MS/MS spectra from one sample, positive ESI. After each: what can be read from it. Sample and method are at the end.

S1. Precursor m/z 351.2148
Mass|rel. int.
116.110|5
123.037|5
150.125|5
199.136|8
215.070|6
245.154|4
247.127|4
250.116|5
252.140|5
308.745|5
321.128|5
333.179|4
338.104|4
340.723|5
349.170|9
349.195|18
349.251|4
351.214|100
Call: Best ion formula, uncertain: C18H32NaO5+. A better scan would help confirm this. Observed at 4.3 min.

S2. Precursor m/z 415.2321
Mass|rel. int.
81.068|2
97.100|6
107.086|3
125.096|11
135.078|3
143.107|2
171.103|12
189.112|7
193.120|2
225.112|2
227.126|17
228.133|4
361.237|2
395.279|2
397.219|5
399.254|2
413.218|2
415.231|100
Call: Best ion formula, uncertain: C21H35O8+. This ion alone may not settle the call. Observed at 4.2 min.

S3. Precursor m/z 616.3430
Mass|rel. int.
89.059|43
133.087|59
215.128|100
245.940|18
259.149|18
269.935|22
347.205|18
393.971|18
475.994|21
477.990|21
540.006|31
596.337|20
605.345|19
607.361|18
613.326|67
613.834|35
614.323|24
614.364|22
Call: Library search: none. No formula scored well. Precursor loses HF to 596.337. Low-mass fragments fit 89.059 C4H9O2+. Commonly read as 89.059 (polyethylene glycol unit), though other structures fit. Observed at 4.0 min.

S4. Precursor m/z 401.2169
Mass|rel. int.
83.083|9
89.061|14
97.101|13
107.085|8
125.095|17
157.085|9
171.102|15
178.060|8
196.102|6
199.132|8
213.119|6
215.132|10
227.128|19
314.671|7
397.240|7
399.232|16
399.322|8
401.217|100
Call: C20H33O8+; most likely C20H32O8 as [M+H]+. No structure assigned. Observed at 3.9 min.

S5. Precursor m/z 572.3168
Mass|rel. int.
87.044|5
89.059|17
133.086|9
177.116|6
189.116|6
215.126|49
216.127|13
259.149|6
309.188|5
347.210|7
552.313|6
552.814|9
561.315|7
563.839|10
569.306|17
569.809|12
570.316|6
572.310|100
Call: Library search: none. No formula scored well. Low-mass fragments fit 133.086 C6H13O3+, 89.059 C4H9O2+, 87.044 C4H7O2+. Commonly read as 133.086 (polyethylene glycol unit), 89.059 (polyethylene glycol unit), though other structures fit. Observed at 4.0 min.

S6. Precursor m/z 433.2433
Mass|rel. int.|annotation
97.101|14|C7H13+
107.083|3|
125.095|17|
135.082|2|
153.088|3|
171.100|23|
172.102|3|
189.112|14|C9H17O4+
227.128|52|C12H19O4+
228.131|7|
245.138|100|C12H21O5+ (C9H16O4 lost)
246.143|7|
397.224|13|
398.225|2|
415.232|39|C21H35O8+ (H2O lost)
416.234|8|
417.237|2|
431.215|2|
Call: Best ion formula, uncertain: C21H37O9+. A better scan would help confirm this. Observed at 4.1 min.

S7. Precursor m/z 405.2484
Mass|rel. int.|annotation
97.101|15|C7H13+
125.095|40|
143.105|8|
171.098|20|
189.115|17|
199.133|4|
217.107|5|C10H17O5+ (C10H20O3 lost)
217.143|72|C11H21O4+ (C9H16O4 lost)
218.148|6|
227.128|29|C12H19O4+ (C8H18O4 lost)
245.137|79|
246.142|10|
313.205|8|
369.231|38|
370.229|9|
387.237|100|C20H35O7+ (H2O lost)
388.244|13|
403.227|21|
Call: Best ion formula, uncertain: C20H37O8+. Observed at 4.0 min.

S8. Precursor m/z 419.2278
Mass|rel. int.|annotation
83.085|7|C6H11+
111.081|17|C7H11O+
125.096|15|C8H13O+
139.075|6|C8H11O2+
157.085|18|
171.102|8|C9H15O3+
189.118|6|
213.112|49|C11H17O4+
227.129|73|C13H15N4+ (C8H16O5 lost)
228.133|10|
231.122|43|C11H19O5+ (C10H12N4 lost)
245.140|33|C13H17N4O+ (C8H14O4 lost)
246.143|4|
383.210|29|
384.211|6|
401.217|100|C21H29N4O4+ (H2O lost)
402.220|19|
417.231|5|
Call: Best ion formula, uncertain: C21H31N4O5+. A better scan would help confirm this. Observed at 4.0 min.

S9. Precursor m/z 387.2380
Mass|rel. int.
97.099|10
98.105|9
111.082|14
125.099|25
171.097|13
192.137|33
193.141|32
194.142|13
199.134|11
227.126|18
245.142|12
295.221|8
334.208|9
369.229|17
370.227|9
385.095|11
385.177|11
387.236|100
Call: Ion formula C20H35O7+; adduct and structure open. A better scan would help confirm this. Observed at 4.0 min.

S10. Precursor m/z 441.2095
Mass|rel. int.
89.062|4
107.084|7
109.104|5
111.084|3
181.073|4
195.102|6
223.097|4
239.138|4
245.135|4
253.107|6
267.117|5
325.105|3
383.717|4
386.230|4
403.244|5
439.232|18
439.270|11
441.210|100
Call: Best ion formula, uncertain: C21H30N4NaO5+. This ion alone may not settle the call. Observed at 3.9 min.

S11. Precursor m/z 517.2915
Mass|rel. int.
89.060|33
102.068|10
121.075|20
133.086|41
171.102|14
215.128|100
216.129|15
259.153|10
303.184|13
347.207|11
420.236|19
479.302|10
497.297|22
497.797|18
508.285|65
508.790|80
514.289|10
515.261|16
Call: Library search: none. No formula scored well. Low-mass fragments fit 133.086 C6H13O3+, 89.060 C4H9O2+. Commonly read as 133.086 (polyethylene glycol unit), 89.060 (polyethylene glycol unit), though other structures fit. Observed at 3.9 min.

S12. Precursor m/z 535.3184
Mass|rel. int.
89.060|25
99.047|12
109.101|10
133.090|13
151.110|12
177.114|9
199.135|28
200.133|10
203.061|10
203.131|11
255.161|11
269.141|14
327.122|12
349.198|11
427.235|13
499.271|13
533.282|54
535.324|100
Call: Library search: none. No formula scored well. Low-mass fragments fit 109.101 C8H13+, 89.060 C4H9O2+. Commonly read as 89.060 (polyethylene glycol unit), though other structures fit. Observed at 4.1 min.

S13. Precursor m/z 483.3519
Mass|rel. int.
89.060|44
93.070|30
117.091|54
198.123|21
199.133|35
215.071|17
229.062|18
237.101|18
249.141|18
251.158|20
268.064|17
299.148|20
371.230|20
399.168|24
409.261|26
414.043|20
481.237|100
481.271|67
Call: Ion formula C24H51O9+; adduct and structure open. A better scan would help confirm this. Much of the strong signal is not assigned to this ion. Observed at 4.2 min.

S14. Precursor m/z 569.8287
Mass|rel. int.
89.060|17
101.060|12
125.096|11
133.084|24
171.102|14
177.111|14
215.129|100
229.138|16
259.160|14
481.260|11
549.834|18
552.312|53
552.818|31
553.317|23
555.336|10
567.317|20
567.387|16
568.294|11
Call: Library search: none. No formula scored well. Low-mass fragments fit 171.102 C9H15O3+, 125.096 C8H13O+, 89.060 C4H9O2+. Commonly read as 89.060 (polyethylene glycol unit), though other structures fit. Observed at 4.0 min.

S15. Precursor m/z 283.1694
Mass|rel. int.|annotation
84.080|6|
107.048|100|C7H7O+ (C12H16O lost)
108.054|22|
121.067|7|
125.063|8|
137.133|6|C10H17+ (C9H6O2 lost)
147.079|13|
155.145|5|
171.103|8|
185.070|9|
189.130|20|
222.052|6|
233.094|7|
240.237|6|
248.124|6|
264.123|9|
274.132|8|
283.169|28|C19H23O2+ precursor
Call: Best ion formula, uncertain: C19H23O2+. Observed at 4.2 min.

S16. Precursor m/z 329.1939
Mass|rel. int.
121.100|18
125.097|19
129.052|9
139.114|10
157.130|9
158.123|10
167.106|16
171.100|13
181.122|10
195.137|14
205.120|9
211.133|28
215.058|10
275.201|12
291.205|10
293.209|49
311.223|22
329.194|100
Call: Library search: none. No formula scored well. Observed at 4.3 min.

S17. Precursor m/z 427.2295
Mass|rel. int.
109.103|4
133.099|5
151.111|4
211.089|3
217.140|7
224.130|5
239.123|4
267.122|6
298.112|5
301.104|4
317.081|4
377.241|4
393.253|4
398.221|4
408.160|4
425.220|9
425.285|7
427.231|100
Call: Best ion formula, uncertain: C20H36NaO8+. A better scan would help confirm this. Observed at 4.0 min.

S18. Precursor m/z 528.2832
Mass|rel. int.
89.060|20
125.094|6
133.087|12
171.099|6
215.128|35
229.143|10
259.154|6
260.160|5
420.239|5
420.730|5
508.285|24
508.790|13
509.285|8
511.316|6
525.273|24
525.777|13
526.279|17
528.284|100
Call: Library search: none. No formula scored well. Low-mass fragments fit 89.060 C4H9O2+. Commonly read as 89.060 (polyethylene glycol unit), though other structures fit. Observed at 3.9 min.

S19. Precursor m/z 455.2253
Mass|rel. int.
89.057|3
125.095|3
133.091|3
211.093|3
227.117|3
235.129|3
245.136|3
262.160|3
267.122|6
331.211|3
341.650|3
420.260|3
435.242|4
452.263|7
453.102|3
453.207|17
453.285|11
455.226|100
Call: Best ion formula, uncertain: C21H36NaO9+. A better scan would help confirm this. Observed at 4.1 min.

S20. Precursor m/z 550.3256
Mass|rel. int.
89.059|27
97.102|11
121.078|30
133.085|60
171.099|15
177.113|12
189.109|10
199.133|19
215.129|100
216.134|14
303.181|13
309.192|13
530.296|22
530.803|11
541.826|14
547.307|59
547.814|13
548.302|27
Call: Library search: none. No formula scored well. Low-mass fragments fit 89.059 C4H9O2+. Commonly read as 89.059 (polyethylene glycol unit), though other structures fit. Observed at 3.9 min.

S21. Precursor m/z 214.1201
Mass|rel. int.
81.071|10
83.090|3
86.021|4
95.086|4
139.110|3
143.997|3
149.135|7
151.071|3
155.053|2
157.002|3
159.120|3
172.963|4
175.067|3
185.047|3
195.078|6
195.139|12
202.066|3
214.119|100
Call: Ion formula C12H17NNaO+; adduct and structure open. This ion alone may not settle the call. Observed at 4.0 min.

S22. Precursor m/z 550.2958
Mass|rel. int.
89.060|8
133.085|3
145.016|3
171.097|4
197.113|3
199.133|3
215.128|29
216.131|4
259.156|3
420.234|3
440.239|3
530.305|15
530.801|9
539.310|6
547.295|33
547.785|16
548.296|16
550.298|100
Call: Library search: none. No formula scored well. Low-mass fragments fit 89.060 C4H9O2+. Commonly read as 89.060 (polyethylene glycol unit), though other structures fit. Observed at 3.9 min.

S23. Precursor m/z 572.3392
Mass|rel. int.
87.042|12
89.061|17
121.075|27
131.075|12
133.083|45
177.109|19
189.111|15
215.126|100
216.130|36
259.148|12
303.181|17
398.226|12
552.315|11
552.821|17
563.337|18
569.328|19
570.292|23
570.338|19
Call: Best ion formula, uncertain: C24H50N3O12+. Observed at 4.0 min.

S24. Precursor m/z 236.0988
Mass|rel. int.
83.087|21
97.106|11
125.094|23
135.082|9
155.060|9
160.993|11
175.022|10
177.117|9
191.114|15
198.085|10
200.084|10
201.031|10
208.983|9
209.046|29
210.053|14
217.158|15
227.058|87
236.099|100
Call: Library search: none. No formula scored well. Observed at 4.2 min.

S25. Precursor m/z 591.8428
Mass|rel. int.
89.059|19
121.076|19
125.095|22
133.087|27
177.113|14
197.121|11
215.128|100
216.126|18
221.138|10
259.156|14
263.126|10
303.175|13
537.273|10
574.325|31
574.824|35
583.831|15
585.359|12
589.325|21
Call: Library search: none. No formula scored well. Low-mass fragments fit 121.076 C7H9N2+, 89.059 C4H9O2+. Commonly read as 89.059 (polyethylene glycol unit), though other structures fit. Observed at 4.0 min.
